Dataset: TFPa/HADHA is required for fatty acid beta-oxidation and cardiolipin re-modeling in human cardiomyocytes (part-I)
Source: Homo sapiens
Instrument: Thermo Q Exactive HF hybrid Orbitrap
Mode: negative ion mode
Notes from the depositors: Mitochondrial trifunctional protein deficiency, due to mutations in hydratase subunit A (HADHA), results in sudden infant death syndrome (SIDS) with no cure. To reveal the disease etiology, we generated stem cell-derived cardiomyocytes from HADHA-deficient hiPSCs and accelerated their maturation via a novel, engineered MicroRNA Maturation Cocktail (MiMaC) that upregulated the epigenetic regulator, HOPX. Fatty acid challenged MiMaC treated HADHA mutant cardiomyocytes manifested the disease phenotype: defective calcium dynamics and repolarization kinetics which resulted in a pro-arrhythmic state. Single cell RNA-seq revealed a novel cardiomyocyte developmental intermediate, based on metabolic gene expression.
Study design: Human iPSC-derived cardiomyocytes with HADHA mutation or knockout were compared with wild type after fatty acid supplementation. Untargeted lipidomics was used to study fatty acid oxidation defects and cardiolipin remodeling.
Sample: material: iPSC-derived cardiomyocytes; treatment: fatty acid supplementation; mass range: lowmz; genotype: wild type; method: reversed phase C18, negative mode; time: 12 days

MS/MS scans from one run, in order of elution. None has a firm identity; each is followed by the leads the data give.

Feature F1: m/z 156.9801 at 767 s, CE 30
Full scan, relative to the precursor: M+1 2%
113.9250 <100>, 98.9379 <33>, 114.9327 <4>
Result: Reads as inorganic or metal-containing ion. Confidence 0.80.

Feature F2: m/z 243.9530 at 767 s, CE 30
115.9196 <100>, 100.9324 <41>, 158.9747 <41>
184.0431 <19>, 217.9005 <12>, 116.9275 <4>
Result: Reads as inorganic or metal-containing ion. Confidence 0.80.

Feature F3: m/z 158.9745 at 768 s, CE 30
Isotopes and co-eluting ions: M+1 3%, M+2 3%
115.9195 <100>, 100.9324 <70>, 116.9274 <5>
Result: Reads as inorganic or metal-containing ion. Confidence 0.80.

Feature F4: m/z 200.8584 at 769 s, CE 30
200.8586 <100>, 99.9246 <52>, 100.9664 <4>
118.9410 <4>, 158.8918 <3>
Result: Reads as inorganic or metal-containing ion. Confidence 0.80.

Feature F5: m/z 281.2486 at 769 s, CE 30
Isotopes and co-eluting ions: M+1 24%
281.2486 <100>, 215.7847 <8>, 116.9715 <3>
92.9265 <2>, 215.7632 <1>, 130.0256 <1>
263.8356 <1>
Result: Reads as inorganic or metal-containing ion. A better scan would help confirm this. Confidence 0.78.

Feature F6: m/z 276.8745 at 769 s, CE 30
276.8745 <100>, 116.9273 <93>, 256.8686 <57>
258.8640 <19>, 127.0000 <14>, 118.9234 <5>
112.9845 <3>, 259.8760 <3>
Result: Reads as inorganic or metal-containing ion. Confidence 0.80.

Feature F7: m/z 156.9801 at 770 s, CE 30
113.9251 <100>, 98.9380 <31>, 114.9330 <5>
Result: Reads as inorganic or metal-containing ion. Confidence 0.80.

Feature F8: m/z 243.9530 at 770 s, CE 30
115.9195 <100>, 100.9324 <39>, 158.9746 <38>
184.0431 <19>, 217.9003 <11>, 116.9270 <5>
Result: Reads as inorganic or metal-containing ion. Confidence 0.80.

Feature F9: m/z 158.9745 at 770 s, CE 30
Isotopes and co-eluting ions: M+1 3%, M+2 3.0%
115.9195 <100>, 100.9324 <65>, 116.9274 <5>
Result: Reads as inorganic or metal-containing ion. Confidence 0.80.

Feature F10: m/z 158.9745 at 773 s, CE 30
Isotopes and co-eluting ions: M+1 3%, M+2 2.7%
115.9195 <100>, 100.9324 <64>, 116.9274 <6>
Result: Reads as inorganic or metal-containing ion. Confidence 0.80.

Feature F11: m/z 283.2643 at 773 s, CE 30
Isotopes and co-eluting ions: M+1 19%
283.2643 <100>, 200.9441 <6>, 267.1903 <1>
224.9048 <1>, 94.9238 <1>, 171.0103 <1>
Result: Best ion formula, uncertain: C18H35O2-.

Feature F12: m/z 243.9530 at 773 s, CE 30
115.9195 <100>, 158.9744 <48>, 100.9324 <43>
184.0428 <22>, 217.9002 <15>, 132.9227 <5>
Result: Reads as inorganic or metal-containing ion. Confidence 0.80.

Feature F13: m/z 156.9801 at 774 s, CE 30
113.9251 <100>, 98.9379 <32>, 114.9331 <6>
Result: Reads as inorganic or metal-containing ion. Confidence 0.80.

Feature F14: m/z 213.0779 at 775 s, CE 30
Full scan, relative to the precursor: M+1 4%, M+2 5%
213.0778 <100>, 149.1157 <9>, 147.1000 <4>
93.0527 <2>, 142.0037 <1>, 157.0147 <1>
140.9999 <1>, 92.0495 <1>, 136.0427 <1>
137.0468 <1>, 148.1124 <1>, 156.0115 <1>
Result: Mass differences fit C4H8 to 157.0147.

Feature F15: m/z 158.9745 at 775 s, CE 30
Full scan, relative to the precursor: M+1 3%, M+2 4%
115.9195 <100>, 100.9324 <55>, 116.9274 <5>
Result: Reads as inorganic or metal-containing ion. Confidence 0.80.

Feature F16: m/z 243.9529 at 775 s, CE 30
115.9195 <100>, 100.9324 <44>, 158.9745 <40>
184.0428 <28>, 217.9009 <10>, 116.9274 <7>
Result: Reads as inorganic or metal-containing ion. Confidence 0.80.

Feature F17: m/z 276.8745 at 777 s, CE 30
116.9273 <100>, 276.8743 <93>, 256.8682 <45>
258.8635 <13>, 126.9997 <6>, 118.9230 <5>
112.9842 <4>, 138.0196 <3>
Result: Reads as inorganic or metal-containing ion. Confidence 0.80.

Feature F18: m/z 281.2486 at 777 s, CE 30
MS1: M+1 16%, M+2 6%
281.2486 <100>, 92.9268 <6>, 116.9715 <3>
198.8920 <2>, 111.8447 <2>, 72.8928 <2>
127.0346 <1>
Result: Best ion formula, uncertain: C18H33O2-.

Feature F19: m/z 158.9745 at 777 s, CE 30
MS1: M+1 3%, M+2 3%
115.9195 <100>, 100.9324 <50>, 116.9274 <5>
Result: Reads as inorganic or metal-containing ion. Confidence 0.80.

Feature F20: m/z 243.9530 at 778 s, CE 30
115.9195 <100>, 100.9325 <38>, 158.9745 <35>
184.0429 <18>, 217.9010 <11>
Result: Reads as inorganic or metal-containing ion. Confidence 0.80.

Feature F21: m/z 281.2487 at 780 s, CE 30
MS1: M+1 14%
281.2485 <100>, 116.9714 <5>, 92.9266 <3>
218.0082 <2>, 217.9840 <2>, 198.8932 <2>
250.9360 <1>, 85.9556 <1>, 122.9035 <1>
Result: Reads as inorganic or metal-containing ion. A better scan would help confirm this. Confidence 0.78.

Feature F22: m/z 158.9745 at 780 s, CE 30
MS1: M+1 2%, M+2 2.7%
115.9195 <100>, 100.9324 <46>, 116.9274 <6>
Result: Reads as inorganic or metal-containing ion. Confidence 0.80.
